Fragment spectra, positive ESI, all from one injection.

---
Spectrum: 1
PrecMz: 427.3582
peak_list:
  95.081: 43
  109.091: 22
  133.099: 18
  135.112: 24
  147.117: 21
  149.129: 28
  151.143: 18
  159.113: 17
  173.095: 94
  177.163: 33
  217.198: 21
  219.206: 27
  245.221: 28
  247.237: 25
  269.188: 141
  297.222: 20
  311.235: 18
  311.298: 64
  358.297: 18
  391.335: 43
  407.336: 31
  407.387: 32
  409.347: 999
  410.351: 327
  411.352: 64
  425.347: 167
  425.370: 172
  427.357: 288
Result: Tentative composition C29H47O2+. Estimated probability 0.83. It comes off at 6.5 min.
Peak formulas, by exact mass: m/z 427.357 precursor | m/z 409.347 C29H45O+ (loss of H2O) | m/z 391.335 C29H43+ (loss of 2 H2O) | m/z 269.188 C19H25O+ | m/z 173.095 C12H13O+

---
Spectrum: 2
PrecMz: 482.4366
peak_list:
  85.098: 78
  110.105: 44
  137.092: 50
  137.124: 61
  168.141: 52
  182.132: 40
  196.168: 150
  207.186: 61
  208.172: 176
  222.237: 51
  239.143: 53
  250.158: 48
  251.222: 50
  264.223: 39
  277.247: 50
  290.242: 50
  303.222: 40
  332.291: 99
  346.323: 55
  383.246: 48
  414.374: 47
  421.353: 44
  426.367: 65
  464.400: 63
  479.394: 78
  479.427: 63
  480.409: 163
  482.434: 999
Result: Mass differences fit C5H8 to 414.374. Formula: undetermined. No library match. It comes off at 6.5 min.

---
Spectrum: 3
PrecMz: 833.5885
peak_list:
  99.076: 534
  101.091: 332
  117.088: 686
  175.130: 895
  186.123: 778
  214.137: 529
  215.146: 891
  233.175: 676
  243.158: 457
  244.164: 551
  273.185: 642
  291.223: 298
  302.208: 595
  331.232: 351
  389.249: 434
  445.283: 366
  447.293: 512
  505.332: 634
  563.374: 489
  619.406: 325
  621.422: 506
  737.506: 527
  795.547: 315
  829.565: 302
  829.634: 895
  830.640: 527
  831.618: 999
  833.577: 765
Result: Tentative composition C48H83NO8P+. What was isolated is the M+1 isotope of that ion. Estimated probability 0.55. It comes off at 6.5 min.

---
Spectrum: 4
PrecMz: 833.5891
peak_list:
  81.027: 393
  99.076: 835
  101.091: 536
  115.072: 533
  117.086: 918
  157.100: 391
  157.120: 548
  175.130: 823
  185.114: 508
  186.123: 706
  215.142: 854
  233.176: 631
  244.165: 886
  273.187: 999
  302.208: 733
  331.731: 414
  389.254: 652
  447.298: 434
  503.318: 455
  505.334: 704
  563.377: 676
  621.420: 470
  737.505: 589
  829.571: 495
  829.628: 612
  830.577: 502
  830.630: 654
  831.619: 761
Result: Tentative composition C48H83NO8P+. What was isolated is the M+1 isotope of that ion. It comes off at 6.5 min.

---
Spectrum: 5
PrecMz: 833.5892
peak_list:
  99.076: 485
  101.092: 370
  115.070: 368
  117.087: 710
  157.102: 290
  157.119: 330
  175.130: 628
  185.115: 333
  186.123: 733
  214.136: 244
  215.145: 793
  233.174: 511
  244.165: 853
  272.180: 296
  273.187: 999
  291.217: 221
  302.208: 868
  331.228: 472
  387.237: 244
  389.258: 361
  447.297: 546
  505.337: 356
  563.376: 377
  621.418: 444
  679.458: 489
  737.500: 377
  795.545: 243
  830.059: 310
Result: A weak lead: PC 40:7, C48H82NO8P, [M+H]+. What was isolated is the M+1 isotope of that ion. Estimated probability 0.56. It comes off at 6.5 min.

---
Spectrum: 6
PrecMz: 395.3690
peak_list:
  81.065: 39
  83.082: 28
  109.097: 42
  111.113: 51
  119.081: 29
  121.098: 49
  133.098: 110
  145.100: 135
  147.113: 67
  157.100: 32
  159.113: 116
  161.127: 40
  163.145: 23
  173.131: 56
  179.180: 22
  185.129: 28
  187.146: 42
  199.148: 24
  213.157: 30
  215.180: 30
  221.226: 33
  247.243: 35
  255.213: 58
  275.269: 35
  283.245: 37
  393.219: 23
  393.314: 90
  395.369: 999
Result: Tentative composition C29H47+. This scan alone may not settle the call. It comes off at 6.5 min.

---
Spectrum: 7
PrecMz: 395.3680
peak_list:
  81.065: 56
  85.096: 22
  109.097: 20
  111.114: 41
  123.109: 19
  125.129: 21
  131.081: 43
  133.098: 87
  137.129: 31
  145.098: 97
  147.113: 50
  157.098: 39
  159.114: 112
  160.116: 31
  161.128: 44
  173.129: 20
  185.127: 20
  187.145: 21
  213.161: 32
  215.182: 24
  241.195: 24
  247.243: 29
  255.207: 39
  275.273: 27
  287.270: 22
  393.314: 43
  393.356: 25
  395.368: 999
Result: Tentative composition C29H47+. This scan alone may not settle the call. It comes off at 6.5 min.

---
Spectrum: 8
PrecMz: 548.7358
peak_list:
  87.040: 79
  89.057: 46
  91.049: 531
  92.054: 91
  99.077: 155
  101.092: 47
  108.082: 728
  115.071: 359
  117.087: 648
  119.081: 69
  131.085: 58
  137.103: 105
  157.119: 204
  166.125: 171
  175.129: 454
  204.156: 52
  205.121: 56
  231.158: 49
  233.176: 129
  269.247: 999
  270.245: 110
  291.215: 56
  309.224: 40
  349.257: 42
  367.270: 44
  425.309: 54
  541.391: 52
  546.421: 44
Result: Small ions: 131.085 C10H11+, 108.082 C7H10N+. Formula: undetermined. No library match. It comes off at 6.5 min.

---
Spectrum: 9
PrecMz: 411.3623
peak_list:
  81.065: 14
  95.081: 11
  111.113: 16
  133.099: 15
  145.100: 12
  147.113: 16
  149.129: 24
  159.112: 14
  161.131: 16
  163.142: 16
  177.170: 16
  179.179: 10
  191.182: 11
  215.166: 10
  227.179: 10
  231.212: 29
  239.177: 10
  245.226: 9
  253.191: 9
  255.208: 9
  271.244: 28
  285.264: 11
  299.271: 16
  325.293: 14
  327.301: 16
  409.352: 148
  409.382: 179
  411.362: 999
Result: Tentative composition C29H47O+. May be an in-source fragment. It comes off at 6.6 min.

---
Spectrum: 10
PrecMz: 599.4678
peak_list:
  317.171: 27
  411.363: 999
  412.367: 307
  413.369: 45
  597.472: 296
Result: C38H63O5+; most likely C38H62O5 as [M+H]+. No structure assigned. Estimated probability 0.78. It comes off at 6.6 min.
Possible structures for C38H62O5 [M+H]+ (probability): CCC(CCC(C)C1CCC2C3C(=O)C=C4CC(OC(=O)CCCCCCCC(=O)O)CCC4(C)C3CCC12C)C(C)C (in silico): 18% | not listed: 82%
Peak formulas, by exact mass: m/z 411.363 C29H47O+

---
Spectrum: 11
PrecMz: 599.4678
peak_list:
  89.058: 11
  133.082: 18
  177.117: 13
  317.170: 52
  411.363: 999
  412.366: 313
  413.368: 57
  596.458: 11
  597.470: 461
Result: C38H63O5+; most likely C38H62O5 as [M+H]+. No structure assigned. Estimated probability 0.72. It comes off at 6.6 min.
Possible structures for C38H62O5 [M+H]+ (probability): CCC(CCC(C)C1CCC2C3C(=O)C=C4CC(OC(=O)CCCCCCCC(=O)O)CCC4(C)C3CCC12C)C(C)C (in silico): 15% | not listed: 85%
Peak formulas, by exact mass: m/z 411.363 C29H47O+ | m/z 317.170 C19H25O4+

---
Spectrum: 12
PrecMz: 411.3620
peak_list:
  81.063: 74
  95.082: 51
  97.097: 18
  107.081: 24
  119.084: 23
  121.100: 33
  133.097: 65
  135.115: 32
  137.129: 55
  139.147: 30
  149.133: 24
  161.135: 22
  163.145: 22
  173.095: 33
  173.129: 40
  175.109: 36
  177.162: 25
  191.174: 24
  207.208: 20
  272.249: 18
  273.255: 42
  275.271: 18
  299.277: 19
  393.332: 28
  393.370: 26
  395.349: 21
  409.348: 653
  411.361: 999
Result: Tentative composition C29H47O+. This scan alone may not settle the call. It comes off at 6.6 min.

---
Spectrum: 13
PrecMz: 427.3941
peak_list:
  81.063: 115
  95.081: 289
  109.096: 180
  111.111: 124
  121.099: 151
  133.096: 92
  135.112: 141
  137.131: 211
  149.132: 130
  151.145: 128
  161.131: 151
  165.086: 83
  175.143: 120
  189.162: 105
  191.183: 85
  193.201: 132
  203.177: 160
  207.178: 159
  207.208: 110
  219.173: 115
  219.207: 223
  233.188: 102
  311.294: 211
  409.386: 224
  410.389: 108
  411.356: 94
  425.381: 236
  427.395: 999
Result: The ion is C30H51O+. It comes off at 6.6 min.

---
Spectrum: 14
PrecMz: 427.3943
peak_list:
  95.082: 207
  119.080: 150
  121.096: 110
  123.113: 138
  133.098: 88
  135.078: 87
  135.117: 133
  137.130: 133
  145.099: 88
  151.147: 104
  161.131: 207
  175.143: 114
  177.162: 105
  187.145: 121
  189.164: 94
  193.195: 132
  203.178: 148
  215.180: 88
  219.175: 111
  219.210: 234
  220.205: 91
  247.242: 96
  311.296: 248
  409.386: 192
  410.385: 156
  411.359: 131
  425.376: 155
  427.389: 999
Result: The ion is C30H51O+. It comes off at 6.6 min.

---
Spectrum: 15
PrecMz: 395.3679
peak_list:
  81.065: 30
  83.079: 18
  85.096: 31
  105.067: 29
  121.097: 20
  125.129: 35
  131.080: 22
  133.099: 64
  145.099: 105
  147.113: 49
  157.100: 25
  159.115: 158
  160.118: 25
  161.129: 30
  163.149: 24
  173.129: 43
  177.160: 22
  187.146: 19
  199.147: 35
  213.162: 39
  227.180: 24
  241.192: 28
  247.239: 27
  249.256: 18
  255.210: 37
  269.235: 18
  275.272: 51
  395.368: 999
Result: Tentative composition C29H47+. Estimated probability 0.83. It comes off at 6.7 min.
Peak formulas, by exact mass: m/z 395.368 precursor | m/z 275.272 C20H35+ | m/z 255.210 C19H27+ | m/z 249.256 C18H33+ | m/z 247.239 C18H31+ | m/z 241.192 C18H25+ | m/z 227.180 C17H23+ | m/z 213.162 C16H21+ | m/z 199.147 C15H19+ | m/z 187.146 C14H19+ | m/z 159.115 C12H15+ | m/z 157.100 C12H13+ | m/z 145.099 C11H13+

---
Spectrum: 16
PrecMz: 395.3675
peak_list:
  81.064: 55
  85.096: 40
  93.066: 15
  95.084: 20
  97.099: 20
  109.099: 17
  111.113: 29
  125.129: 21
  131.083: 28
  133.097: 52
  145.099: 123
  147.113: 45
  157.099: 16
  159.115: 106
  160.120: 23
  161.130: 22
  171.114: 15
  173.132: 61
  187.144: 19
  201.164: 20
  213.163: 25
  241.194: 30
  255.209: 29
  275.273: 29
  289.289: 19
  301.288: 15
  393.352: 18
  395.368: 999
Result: Tentative composition C29H47+. This scan alone may not settle the call. Estimated probability 0.89. It comes off at 6.7 min.
Possible structures for C29H50O2 [M+H-2H2O]+ (probability): Ikshusterol, CCC(CCC(C)C1CCC2C3C(O)C=C4CC(O)CCC4(C)C3CCC12C)C(C)C: 17% | not listed: 83%
Peak formulas, by exact mass: m/z 395.368 precursor | m/z 301.288 C22H37+ (loss of C7H10) | m/z 289.289 C21H37+ | m/z 275.273 C20H35+ | m/z 255.209 C19H27+ | m/z 241.194 C18H25+ | m/z 213.163 C16H21+ | m/z 201.164 C15H21+ | m/z 173.132 C13H17+ | m/z 159.115 C12H15+ | m/z 157.099 C12H13+ | m/z 145.099 C11H13+ | m/z 95.084 C7H11+

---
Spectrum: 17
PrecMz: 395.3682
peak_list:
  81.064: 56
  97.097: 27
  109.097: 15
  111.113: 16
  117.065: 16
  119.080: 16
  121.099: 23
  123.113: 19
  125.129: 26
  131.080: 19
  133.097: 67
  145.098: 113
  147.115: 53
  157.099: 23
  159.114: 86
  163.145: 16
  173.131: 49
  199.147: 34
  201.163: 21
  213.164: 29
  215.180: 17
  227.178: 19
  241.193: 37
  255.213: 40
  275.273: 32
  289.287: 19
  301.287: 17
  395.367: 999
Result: Tentative composition C29H47+. This scan alone may not settle the call. It comes off at 6.7 min.

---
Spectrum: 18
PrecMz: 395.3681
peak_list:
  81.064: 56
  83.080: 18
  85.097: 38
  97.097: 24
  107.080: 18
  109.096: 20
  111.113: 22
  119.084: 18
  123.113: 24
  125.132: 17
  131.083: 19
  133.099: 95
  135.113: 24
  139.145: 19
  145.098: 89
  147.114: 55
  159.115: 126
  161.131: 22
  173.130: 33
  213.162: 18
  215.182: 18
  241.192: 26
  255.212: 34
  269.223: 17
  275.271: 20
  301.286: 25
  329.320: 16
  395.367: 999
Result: Tentative composition C29H47+. This scan alone may not settle the call. It comes off at 6.7 min.

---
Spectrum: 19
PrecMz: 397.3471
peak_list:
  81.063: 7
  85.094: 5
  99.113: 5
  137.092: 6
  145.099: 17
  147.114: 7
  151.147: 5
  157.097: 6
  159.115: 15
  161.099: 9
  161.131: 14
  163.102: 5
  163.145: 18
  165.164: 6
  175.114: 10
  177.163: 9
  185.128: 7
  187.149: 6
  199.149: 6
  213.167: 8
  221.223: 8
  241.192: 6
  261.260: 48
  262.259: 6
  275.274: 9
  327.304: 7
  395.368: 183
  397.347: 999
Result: The ion is C28H45O+. This scan alone may not settle the call. It comes off at 6.8 min.

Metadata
Species: Homo sapiens
Mass spectrometer: maXis
Clinical group: healthy
Material: skin
Study: DrugMetabolism
